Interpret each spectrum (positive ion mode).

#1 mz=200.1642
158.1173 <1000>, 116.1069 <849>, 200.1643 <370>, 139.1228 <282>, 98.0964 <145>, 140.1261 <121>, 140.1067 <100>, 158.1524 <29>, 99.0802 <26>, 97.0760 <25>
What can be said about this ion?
C11H22NO2+; most likely C11H21NO2 as [M+H]+. No structure assigned. Estimated probability 0.74. It comes off at 83.1 min.
Peaks: 200.1643 C11H22NO2+ (precursor); 158.1173 C8H16NO2+ loss of C3H6; 140.1067 C8H14NO+ loss of C3H8O; 116.1069 C6H14NO+ loss of C5H8O; 98.0964 C6H12N+

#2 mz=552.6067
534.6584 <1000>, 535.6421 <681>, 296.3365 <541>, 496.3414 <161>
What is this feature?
Best ion formula, uncertain: C37H78NO+. A better scan would help confirm this. It comes off at 83.2 min.

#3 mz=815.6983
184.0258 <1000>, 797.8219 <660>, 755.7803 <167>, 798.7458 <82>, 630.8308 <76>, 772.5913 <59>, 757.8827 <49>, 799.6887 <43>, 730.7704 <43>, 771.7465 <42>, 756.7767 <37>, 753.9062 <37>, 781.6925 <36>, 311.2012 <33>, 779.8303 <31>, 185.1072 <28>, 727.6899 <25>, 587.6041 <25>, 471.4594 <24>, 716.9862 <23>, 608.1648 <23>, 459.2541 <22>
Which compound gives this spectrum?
Best ion formula, uncertain: C47H96N2O6P+. It comes off at 83.3 min.

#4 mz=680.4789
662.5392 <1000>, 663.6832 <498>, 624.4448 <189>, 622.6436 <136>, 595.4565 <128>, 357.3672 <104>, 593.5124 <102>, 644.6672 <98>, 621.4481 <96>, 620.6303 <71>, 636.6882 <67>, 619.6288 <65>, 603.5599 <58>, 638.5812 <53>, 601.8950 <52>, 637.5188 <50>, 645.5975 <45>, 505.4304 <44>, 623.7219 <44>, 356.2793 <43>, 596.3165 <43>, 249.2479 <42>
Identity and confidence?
Best ion formula, uncertain: C42H67NO4P+. Another ion of the same compound would help confirm this. It comes off at 83.4 min.

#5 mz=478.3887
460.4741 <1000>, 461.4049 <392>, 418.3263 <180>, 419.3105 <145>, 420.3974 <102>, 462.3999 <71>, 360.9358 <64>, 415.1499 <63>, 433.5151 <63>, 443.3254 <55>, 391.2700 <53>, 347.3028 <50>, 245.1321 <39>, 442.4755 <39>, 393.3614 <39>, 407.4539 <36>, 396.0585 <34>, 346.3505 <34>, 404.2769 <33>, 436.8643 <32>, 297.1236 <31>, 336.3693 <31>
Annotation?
Best ion formula, uncertain: C29H52NO4+. Another ion of the same compound would help confirm this. It comes off at 83.5 min.

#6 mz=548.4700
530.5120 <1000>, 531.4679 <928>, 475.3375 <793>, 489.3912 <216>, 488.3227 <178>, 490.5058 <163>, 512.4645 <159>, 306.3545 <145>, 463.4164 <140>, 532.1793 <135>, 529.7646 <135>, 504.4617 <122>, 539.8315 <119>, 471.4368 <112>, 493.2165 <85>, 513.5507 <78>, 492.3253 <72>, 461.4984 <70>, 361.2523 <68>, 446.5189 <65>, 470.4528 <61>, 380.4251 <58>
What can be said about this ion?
Best ion formula, uncertain: C34H62NO4+. A better scan would help confirm this. It comes off at 83.5 min.

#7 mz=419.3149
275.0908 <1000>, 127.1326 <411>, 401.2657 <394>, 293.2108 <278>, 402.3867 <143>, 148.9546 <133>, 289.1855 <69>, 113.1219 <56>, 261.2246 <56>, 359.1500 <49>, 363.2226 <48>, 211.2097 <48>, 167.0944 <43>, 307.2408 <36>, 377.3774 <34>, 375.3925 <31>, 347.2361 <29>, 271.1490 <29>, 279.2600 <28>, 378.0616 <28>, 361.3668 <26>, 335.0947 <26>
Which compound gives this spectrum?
Best ion formula, uncertain: C26H43O4+. A better scan would help confirm this. Some main peaks are unassigned, so the spectrum may be mixed. It comes off at 83.6 min.

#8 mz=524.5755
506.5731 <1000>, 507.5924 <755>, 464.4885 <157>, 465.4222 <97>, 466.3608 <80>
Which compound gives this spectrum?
Best ion formula, uncertain: C35H74NO+. It comes off at 83.6 min.

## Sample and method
Organism or sample type: Homo sapiens
Acquired on: LTQ Orbitrap Velos
Sample metadata: material: primary lung fibroblasts; treatment: icMERS-CoV infection; method: lipidomics LC-MS/MS, HSST3 column, positive mode; time: 12 h
Data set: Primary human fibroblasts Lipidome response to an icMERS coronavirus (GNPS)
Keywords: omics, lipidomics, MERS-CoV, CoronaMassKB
